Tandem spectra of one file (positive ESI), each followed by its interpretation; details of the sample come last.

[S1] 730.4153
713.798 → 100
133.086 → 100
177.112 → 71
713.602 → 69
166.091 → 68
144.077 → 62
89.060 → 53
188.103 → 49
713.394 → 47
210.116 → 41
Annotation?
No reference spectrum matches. Formula: undetermined. Mass differences fit NH3 to 713.394. Low-mass fragments fit 89.060 C4H9O2+. tR 8.4 min.

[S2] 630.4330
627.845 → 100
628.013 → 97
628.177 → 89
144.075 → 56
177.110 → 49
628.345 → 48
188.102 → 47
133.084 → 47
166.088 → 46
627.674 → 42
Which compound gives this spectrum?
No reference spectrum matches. Formula: undetermined. Low-mass fragments fit 144.075 C5H10N3O2+. tR 8.6 min.

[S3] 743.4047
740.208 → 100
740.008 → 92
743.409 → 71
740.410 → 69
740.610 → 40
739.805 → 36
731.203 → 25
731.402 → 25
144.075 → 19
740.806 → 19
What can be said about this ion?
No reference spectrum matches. Formula: undetermined. Low-mass fragments fit 144.075 C5H10N3O2+. tR 8.6 min.

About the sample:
Species: Homo sapiens
Acquired on: impact
This injection: extract: methanol-water (1:1); method: C18 reverse phase, positive ESI, Bruker Maxis Impact; material: feces; clinical group: type 1 diabetes
Data set: SEED Grants - - Fecal
Repository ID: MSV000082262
